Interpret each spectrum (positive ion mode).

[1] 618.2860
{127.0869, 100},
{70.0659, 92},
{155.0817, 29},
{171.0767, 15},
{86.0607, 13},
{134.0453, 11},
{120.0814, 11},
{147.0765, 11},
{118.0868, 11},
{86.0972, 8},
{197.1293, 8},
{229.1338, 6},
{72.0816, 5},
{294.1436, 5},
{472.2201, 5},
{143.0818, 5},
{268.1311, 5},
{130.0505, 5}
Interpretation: Small ions: 171.0767 C7H11N2O3+, 155.0817 C7H11N2O2+, 147.0765 C5H11N2O3+, 143.0818 C6H11N2O2+, 127.0869 C6H11N2O+, 120.0814 C8H10N+, 118.0868 C5H12NO2+, 86.0972 C5H12N+, 86.0607 C4H8NO+. No confident formula. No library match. RT = 146 s

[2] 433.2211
{286.1515, 100} C11H20N5O4+,
{433.2197, 75} precursor,
{70.0659, 65} C4H8N+,
{86.0970, 62} C5H12N+,
{120.0812, 38} C8H10N+,
{72.0816, 26} C4H10N+,
{84.0452, 24} C4H6NO+,
{166.0867, 21} C9H12NO2+,
{112.0877, 18} C5H10N3+,
{209.0925, 17} C10H13N2O3+,
{181.0974, 16} C9H13N2O2+,
{116.0710, 15} C5H10NO2+,
{268.1419, 15} C11H18N5O3+,
{115.0873, 15} C5H11N2O+,
{127.0872, 12} C6H11N2O+,
{215.1386, 9},
{227.1030, 9} C10H15N2O4+,
{129.1028, 9} C6H13N2O+
Interpretation: Likely formula C20H28N6O5 ([M+H]+, ion C20H29N6O5+). Estimated probability 0.84. RT = 147 s.
Candidates, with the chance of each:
- N=C(N)NCCCC(NC(=O)C1CCC(=O)N1)C(=O)NC(Cc1ccccc1)C(=O)O as [M+H]+ (in silico) (16%)
- Glu-Arg-Phe, NC(N)=NCCCC(NC(=O)C(N)CCC(=O)O)C(=O)NC(Cc1ccccc1)C(=O)O as [M+H-H2O]+ (5%)
- not listed (79%)

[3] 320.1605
{70.0659, 100} C4H8N+,
{127.0870, 82} C6H11N2O+,
{116.0710, 64} C5H10NO2+,
{113.0715, 53} C5H9N2O+,
{155.0818, 40} C7H11N2O2+,
{86.0971, 32} C5H12N+,
{120.0813, 29} C8H10N+,
{143.1182, 22} C7H15N2O+,
{161.0745, 21},
{173.0925, 20} C7H13N2O3+,
{263.1399, 11} C14H19N2O3+ (C2H3NO lost),
{177.1026, 10} C10H13N2O+,
{188.0707, 10} C11H10NO2+,
{320.1612, 9} precursor,
{150.0588, 9},
{173.1284, 7} C8H17N2O2+,
{189.0695, 7} C15H9+,
{197.1290, 6} C10H17N2O2+
Interpretation: Tentatively Gly-Phe-Pro, NCC(=O)NC(Cc1ccccc1)C(=O)N1CCCC1C(=O)O or a related isomer (C16H21N3O4, [M+H]+). Estimated probability 0.51. RT = 147 s.
Candidates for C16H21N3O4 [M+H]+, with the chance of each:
- Gly-Phe-Pro, NCC(=O)NC(Cc1ccccc1)C(=O)N1CCCC1C(=O)O (34%)
- Gly-Pro-Phe, NCC(=O)N1CCCC1C(=O)NC(Cc1ccccc1)C(=O)O (15%)
- not listed (51%)

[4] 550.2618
{235.0830, 100} C10H11N4O3+,
{304.1045, 84},
{322.1149, 61} C13H16N5O5+,
{435.1995, 28} C19H27N6O6+,
{417.1876, 22} C16H27N5O8+•,
{217.0724, 22} C10H9N4O2+,
{116.0714, 18} C5H10NO2+,
{110.0716, 15} C5H8N3+,
{70.0660, 15} C4H8N+,
{407.2050, 14} C18H27N6O5+,
{193.0724, 14} C8H9N4O2+,
{86.0971, 11} C5H12N+,
{294.1199, 11},
{389.1936, 9},
{550.2588, 7} precursor,
{229.1552, 5} C11H21N2O3+,
{91.8905, 5},
{301.0039, 4}
Interpretation: Likely formula C24H35N7O8 ([M+H]+, ion C24H36N7O8+). Likely class: Polypeptides. Estimated probability 0.86. RT = 147 s

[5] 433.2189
{286.1512, 100} C11H20N5O4+,
{433.2195, 87} precursor,
{70.0660, 75} C4H8N+,
{86.0971, 55} C5H12N+,
{120.0812, 34} C8H10N+,
{72.0816, 28} C4H10N+,
{209.0933, 21} C10H13N2O3+,
{268.1415, 19} C11H18N5O3+,
{166.0863, 17} C9H12NO2+,
{112.0875, 17} C5H10N3+,
{181.0973, 16} C9H13N2O2+,
{84.0451, 16} C4H6NO+,
{116.0711, 16} C5H10NO2+,
{129.1026, 15} C6H13N2O+,
{127.0872, 14} C6H11N2O+,
{251.1140, 11} C11H15N4O3+,
{115.0873, 10} C5H11N2O+,
{155.0816, 8} C7H11N2O2+
Interpretation: Likely formula C20H28N6O5 ([M+H]+, ion C20H29N6O5+). Estimated probability 0.84. RT = 148 s.
Candidates, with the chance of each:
- N=C(N)NCCCC(NC(=O)C1CCC(=O)N1)C(=O)NC(Cc1ccccc1)C(=O)O as [M+H]+ (in silico) (16%)
- Glu-Arg-Phe, NC(N)=NCCCC(NC(=O)C(N)CCC(=O)O)C(=O)NC(Cc1ccccc1)C(=O)O as [M+H-H2O]+ (5%)
- not listed (79%)

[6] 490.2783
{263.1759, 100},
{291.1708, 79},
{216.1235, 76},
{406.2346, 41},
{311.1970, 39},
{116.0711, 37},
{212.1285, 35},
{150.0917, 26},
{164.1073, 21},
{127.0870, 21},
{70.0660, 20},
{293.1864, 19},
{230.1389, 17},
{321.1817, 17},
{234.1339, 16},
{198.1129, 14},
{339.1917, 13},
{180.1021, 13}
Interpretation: Small ions: 164.1073 C10H14NO+, 150.0917 C9H12NO+, 127.0870 C6H11N2O+, 116.0711 C5H10NO2+. No confident formula. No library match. RT = 148 s

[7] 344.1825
{116.0711, 100} C5H10NO2+,
{201.1237, 52} C9H17N2O3+,
{86.0971, 28} C5H12N+,
{70.0659, 28} C4H8N+,
{120.0659, 14} C4H10NO3+,
{197.1287, 7} C10H17N2O2+,
{74.0608, 6} C3H8NO+,
{141.1024, 6} C7H13N2O+,
{229.1193, 6} C10H17N2O4+,
{102.0556, 5} C4H8NO2+,
{72.0817, 4} C4H10N+,
{211.1081, 4},
{156.1025, 4},
{183.1130, 3},
{84.0452, 3},
{88.0400, 3},
{169.1337, 3},
{129.1026, 2}
Interpretation: Tentatively Asp-Ile-Pro, CCC(C)C(NC(=O)C(N)CC(=O)O)C(=O)N1CCCC1C(=O)O or a related isomer (C15H25N3O6, [M+H]+). Likely class: Carboxylic acids and derivatives. Estimated probability 0.57. RT = 148 s.
Candidates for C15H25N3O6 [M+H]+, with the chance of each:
- Asp-Ile-Pro, CCC(C)C(NC(=O)C(N)CC(=O)O)C(=O)N1CCCC1C(=O)O (57%)
- Asp-Leu-Pro, CC(C)CC(NC(=O)C(N)CC(=O)O)C(=O)N1CCCC1C(=O)O (5%)
- not listed (38%)

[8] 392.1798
{70.0659, 100} C4H8N+,
{245.1126, 74},
{120.0812, 29} C8H10N+,
{86.0972, 15} C5H12N+,
{116.0711, 15} C5H10NO2+,
{217.1340, 15} C13H17N2O+,
{136.0761, 13} C8H10NO+,
{392.1822, 11} precursor,
{249.1600, 9} C14H21N2O2+,
{183.1496, 6} C10H19N2O+,
{148.0607, 5} C5H10NO4+,
{277.1552, 3},
{211.1441, 2},
{102.0555, 2}
Interpretation: Likely formula C19H25N3O6 ([M+H]+, ion C19H26N3O6+). Estimated probability 0.78. RT = 148 s.
Candidates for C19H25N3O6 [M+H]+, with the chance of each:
- Pro-Phe-Glu, O=C(O)CCC(NC(=O)C(Cc1ccccc1)NC(=O)C1CCCN1)C(=O)O (9%)
- Pro-Glu-Phe, O=C(O)CCC(NC(=O)C1CCCN1)C(=O)NC(Cc1ccccc1)C(=O)O (9%)
- COC(=O)C(CC(=O)O)NC(=O)C1CCCN1C(=O)C(N)Cc1ccccc1 (in silico) (3%)
- not listed (79%)

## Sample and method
Species: Bacteroides vulgatus
Acquired on: Q Exactive
Sample metadata: time: 24 h; method: C18 reverse phase, positive ESI, Q Exactive; strain: ATCC 8482; treatment: chemical mixture added; extract: methanol-water 4:1
Dataset: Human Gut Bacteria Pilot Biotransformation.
Keywords: biotransformation, hamburger
